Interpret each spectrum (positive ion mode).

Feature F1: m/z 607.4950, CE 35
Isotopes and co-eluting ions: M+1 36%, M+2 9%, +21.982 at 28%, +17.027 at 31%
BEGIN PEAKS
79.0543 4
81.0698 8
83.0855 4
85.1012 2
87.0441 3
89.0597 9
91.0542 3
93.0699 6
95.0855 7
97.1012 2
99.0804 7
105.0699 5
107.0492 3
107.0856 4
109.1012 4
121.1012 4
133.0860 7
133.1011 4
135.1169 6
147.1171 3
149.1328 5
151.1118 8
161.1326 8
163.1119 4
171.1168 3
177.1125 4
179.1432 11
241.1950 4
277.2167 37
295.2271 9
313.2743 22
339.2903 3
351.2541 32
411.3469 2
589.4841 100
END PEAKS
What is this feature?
Ion formula probably C37H67O6+. RT = 5.5 min.
Annotated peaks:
- 589.4841 C37H65O5+ (H2O lost)
- 351.2541 C21H35O4+
- 313.2743 C19H37O3+
- 295.2271 C18H31O3+
- 277.2167 C18H29O2+
- 179.1432 C12H19O+
- 161.1326 C12H17+
- 151.1118 C10H15O+
- 149.1328 C11H17+
- 109.1012 C8H13+
- 107.0856 C8H11+
- 105.0699 C8H9+
- 99.0804 C6H11O+
- 95.0855 C7H11+
- 93.0699 C7H9+
- 81.0698 C6H9+

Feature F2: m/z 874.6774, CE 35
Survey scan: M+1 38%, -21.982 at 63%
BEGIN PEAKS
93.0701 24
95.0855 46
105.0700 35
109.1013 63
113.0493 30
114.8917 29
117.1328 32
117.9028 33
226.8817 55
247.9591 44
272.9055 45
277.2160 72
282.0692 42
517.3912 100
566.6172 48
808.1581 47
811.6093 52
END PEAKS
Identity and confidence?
Small ions: 109.1013 C8H13+, 105.0700 C8H9+, 95.0855 C7H11+, 93.0701 C7H9+. Formula: undetermined. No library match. RT = 5.6 min

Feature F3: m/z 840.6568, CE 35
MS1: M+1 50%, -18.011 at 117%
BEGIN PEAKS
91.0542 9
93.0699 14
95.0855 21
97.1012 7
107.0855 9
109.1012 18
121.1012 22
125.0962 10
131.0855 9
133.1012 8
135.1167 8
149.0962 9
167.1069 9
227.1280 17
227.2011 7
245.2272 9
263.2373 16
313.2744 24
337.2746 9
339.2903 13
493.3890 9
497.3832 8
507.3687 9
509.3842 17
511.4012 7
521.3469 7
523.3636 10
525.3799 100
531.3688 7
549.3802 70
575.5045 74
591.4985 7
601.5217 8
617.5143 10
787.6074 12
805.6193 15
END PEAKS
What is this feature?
Neutral losses: H2O + NH3 to 805.6193. Small ions: 149.0962 C10H13O+, 133.1012 C10H13+, 131.0855 C10H11+, 125.0962 C8H13O+, 109.1012 C8H13+, 107.0855 C8H11+, 97.1012 C7H13+, 95.0855 C7H11+, 93.0699 C7H9+, 91.0542 C7H7+. Formula: undetermined. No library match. RT = 5.5 min

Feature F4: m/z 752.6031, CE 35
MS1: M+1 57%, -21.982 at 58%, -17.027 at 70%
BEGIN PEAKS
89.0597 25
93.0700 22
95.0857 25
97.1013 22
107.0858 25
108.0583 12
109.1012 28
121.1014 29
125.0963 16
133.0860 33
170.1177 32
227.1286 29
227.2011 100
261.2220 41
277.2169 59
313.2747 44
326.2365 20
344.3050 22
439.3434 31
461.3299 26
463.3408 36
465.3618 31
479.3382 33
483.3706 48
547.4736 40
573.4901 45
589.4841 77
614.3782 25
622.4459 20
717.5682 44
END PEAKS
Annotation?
Small ions: 170.1177 C9H16NO2+, 133.0860 C6H13O3+, 125.0963 C8H13O+, 109.1012 C8H13+, 107.0858 C8H11+, 97.1013 C7H13+, 95.0857 C7H11+, 93.0700 C7H9+, 89.0597 C4H9O2+. Possible markers: 133.0860 (polyethylene glycol unit), 89.0597 (polyethylene glycol unit). Formula: undetermined. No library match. RT = 5.6 min

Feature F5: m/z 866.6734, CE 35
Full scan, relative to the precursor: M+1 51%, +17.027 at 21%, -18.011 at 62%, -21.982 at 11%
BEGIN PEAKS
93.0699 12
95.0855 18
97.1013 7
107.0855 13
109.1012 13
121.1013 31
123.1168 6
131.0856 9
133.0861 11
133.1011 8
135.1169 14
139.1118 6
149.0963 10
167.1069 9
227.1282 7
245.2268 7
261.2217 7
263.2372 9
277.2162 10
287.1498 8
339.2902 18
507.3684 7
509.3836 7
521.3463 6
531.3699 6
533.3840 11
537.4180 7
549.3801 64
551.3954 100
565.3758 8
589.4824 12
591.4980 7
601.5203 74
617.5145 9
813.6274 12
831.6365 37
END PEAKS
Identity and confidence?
Neutral losses: H2O + NH3 to 831.6365. Small ions: 149.0963 C10H13O+, 139.1118 C9H15O+, 133.1011 C10H13+, 133.0861 C6H13O3+, 131.0856 C10H11+, 123.1168 C9H15+, 109.1012 C8H13+, 107.0855 C8H11+, 97.1013 C7H13+, 95.0855 C7H11+, 93.0699 C7H9+. Formula: undetermined. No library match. RT = 5.6 min

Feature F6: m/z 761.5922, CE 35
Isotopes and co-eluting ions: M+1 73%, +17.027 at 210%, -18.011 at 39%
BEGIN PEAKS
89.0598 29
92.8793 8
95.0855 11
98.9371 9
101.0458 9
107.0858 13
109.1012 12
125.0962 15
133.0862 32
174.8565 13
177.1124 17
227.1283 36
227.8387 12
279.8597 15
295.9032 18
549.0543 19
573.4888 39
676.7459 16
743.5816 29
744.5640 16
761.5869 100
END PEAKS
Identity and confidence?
Neutral losses: NH3 to 744.5640, H2O to 743.5816. Small ions: 133.0862 C6H13O3+, 125.0962 C8H13O+, 109.1012 C8H13+, 107.0858 C8H11+, 95.0855 C7H11+, 89.0598 C4H9O2+. Possible markers: 133.0862 (polyethylene glycol unit), 89.0598 (polyethylene glycol unit). Formula: undetermined. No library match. RT = 5.6 min

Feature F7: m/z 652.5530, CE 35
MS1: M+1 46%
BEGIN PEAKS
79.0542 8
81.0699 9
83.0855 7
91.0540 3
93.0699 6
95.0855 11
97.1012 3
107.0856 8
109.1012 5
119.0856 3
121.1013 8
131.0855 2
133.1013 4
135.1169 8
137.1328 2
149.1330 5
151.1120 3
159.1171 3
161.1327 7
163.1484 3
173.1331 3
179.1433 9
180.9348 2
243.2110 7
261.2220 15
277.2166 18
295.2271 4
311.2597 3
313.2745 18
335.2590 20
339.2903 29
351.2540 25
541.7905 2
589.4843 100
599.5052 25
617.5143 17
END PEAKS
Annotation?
Ion C39H74NO6+, likely [M+NH4]+ of C39H70O6; structure open. Class: Glycerolipids. (p = 0.98). RT = 5.6 min.
Annotated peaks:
- 617.5143 C39H69O5+ (H2O + NH3 lost)
- 599.5052 C39H67O4+ (2 H2O + NH3 lost)
- 589.4843 C37H65O5+ (C2H9NO lost)
- 351.2540 C21H35O4+
- 339.2903 C21H39O3+
- 335.2590 C21H35O3+
- 313.2745 C19H37O3+
- 277.2166 C18H29O2+
- 261.2220 C18H29O+
- 243.2110 C18H27+
- 179.1433 C12H19O+
- 161.1327 C12H17+
- 149.1330 C11H17+
- 109.1012 C8H13+
- 107.0856 C8H11+
- 95.0855 C7H11+
- 93.0699 C7H9+
- 83.0855 C6H11+
- 81.0699 C6H9+
- 79.0542 C6H7+

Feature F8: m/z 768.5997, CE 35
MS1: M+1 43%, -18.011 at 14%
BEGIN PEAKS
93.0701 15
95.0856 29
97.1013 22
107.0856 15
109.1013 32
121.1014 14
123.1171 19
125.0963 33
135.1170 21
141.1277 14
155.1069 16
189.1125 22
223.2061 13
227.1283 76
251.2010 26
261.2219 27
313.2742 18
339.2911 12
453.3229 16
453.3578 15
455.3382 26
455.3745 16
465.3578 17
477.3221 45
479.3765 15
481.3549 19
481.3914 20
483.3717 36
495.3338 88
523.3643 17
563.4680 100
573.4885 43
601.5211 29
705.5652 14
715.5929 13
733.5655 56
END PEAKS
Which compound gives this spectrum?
Small ions: 155.1069 C9H15O2+, 141.1277 C9H17O+, 125.0963 C8H13O+, 123.1171 C9H15+, 109.1013 C8H13+, 107.0856 C8H11+, 97.1013 C7H13+, 95.0856 C7H11+, 93.0701 C7H9+. Formula: undetermined. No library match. RT = 5.6 min

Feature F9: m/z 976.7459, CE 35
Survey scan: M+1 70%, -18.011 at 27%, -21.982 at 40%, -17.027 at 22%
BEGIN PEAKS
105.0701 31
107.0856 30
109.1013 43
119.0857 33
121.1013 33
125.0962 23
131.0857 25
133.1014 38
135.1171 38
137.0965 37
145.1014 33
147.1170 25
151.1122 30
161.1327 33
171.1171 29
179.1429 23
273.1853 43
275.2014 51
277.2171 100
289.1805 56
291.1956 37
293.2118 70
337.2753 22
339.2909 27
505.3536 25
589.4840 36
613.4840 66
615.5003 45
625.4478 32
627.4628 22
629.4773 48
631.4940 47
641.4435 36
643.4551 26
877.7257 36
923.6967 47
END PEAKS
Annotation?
Small ions: 171.1171 C13H15+, 161.1327 C12H17+, 151.1122 C10H15O+, 147.1170 C11H15+, 145.1014 C11H13+, 137.0965 C9H13O+, 133.1014 C10H13+, 131.0857 C10H11+, 125.0962 C8H13O+, 119.0857 C9H11+, 109.1013 C8H13+, 107.0856 C8H11+, 105.0701 C8H9+. Formula: undetermined. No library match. RT = 5.6 min

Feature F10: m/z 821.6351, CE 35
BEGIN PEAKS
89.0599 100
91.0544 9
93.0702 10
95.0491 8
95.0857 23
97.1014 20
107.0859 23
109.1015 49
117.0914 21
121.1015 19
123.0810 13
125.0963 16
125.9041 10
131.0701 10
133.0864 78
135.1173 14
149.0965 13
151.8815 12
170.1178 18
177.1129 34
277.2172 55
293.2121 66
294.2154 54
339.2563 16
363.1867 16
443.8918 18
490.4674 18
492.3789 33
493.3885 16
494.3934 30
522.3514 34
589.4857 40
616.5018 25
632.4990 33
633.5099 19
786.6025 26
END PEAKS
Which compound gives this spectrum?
Small ions: 170.1178 C9H16NO2+, 149.0965 C10H13O+, 133.0864 C6H13O3+, 125.0963 C8H13O+, 123.0810 C8H11O+, 117.0914 C6H13O2+, 109.1015 C8H13+, 107.0859 C8H11+, 97.1014 C7H13+, 95.0857 C7H11+, 95.0491 C6H7O+, 93.0702 C7H9+, 91.0544 C7H7+, 89.0599 C4H9O2+. Possible markers: 133.0864 (polyethylene glycol unit), 89.0599 (polyethylene glycol unit). Formula: undetermined. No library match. The spectrum may be mixed. RT = 5.6 min

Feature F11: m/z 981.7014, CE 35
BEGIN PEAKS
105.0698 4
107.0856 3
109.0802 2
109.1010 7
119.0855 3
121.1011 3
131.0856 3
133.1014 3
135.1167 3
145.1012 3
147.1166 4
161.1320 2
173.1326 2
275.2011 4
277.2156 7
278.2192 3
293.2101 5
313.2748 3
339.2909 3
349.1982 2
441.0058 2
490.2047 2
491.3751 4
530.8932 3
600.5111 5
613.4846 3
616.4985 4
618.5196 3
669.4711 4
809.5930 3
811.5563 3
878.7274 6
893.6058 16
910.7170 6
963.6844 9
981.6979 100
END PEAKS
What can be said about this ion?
Small ions: 173.1326 C13H17+, 161.1320 C12H17+, 147.1166 C11H15+, 145.1012 C11H13+, 133.1014 C10H13+, 131.0856 C10H11+, 119.0855 C9H11+, 109.1010 C8H13+, 107.0856 C8H11+, 105.0698 C8H9+. Formula: undetermined. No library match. The spectrum may be mixed. RT = 5.6 min

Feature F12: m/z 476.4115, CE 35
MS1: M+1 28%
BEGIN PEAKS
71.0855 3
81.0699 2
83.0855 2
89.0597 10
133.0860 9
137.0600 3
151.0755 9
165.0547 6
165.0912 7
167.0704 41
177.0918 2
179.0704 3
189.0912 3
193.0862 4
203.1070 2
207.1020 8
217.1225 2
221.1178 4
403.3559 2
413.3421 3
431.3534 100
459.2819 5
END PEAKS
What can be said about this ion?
Ion formula probably C30H54NO3+. The call may need more than this one scan. (p = 0.79). RT = 5.6 min.
Annotated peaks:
- 431.3534 C28H47O3+ (C2H7N lost)
- 207.1020 C12H15O3+
- 167.0704 C9H11O3+
- 165.0912 C10H13O2+
- 165.0547 C9H9O3+
- 151.0755 C9H11O2+

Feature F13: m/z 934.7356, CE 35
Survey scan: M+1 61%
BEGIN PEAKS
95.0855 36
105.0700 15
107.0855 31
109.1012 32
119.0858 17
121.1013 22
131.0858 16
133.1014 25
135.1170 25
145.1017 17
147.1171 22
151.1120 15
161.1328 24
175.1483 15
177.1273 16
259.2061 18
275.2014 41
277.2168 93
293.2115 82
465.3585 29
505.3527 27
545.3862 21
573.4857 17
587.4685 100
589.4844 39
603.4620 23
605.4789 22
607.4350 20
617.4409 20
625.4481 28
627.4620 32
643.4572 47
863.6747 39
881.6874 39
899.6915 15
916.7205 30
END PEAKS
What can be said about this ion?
Ion formula probably C55H100NO10+. (p = 0.55). RT = 5.6 min.
Annotated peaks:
- 916.7205 C55H98NO9+ (H2O lost)
- 881.6874 C55H93O8+ (2 H2O + NH3 lost)
- 863.6747 C55H91O7+ (H9NO3 lost)
- 617.4409 C37H61O7+
- 605.4789 C37H65O6+
- 603.4620 C37H63O6+
- 589.4844 C37H65O5+
- 587.4685 C37H63O5+
- 545.3862 C33H53O6+
- 505.3527 C30H49O6+
- 465.3585 C28H49O5+
- 293.2115 C18H29O3+
- 277.2168 C18H29O2+
- 275.2014 C18H27O2+
- 259.2061 C18H27O+
- 177.1273 C12H17O+
- 175.1483 C13H19+
- 161.1328 C12H17+
- 151.1120 C10H15O+
- 147.1171 C11H15+
- 145.1017 C11H13+
- 133.1014 C10H13+
- 131.0858 C10H11+
- 119.0858 C9H11+
- 109.1012 C8H13+
- 107.0855 C8H11+
- 105.0700 C8H9+
- 95.0855 C7H11+

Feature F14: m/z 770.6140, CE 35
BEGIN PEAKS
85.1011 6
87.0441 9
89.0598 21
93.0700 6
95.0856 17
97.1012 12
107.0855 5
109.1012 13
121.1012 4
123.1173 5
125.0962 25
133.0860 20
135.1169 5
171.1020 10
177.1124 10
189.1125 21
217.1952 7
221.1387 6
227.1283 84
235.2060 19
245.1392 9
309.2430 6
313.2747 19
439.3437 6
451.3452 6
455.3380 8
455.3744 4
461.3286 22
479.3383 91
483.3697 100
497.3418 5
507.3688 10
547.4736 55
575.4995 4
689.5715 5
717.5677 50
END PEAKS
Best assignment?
Small ions: 171.1020 C9H15O3+, 133.0860 C6H13O3+, 125.0962 C8H13O+, 109.1012 C8H13+, 107.0855 C8H11+, 97.1012 C7H13+, 95.0856 C7H11+, 93.0700 C7H9+, 89.0598 C4H9O2+, 87.0441 C4H7O2+, 85.1011 C6H13+. Possible markers: 133.0860 (polyethylene glycol unit), 89.0598 (polyethylene glycol unit). Formula: undetermined. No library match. The spectrum may be mixed. RT = 5.6 min

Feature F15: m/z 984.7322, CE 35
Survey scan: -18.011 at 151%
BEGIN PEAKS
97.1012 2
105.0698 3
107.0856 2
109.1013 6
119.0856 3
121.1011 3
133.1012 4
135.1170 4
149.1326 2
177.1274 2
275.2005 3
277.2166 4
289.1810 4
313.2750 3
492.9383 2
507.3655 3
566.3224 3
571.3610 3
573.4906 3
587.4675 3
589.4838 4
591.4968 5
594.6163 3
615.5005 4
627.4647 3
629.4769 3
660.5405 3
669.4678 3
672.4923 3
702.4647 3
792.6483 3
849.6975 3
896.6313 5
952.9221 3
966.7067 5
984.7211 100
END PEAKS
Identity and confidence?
Small ions: 149.1326 C11H17+, 133.1012 C10H13+, 119.0856 C9H11+, 109.1013 C8H13+, 107.0856 C8H11+, 105.0698 C8H9+, 97.1012 C7H13+. Formula: undetermined. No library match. RT = 5.6 min

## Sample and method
Organism or sample type: Homo sapiens
Acquired on: Obitrap ID-X Tribrid
Sample metadata: method: reversed-phase C18, positive ESI, lipidomics; clinical group: deceased body donor; time: 2-10 days (fresh, pre-placement); decomposition stage: Fresh; material: tibial bone
Project: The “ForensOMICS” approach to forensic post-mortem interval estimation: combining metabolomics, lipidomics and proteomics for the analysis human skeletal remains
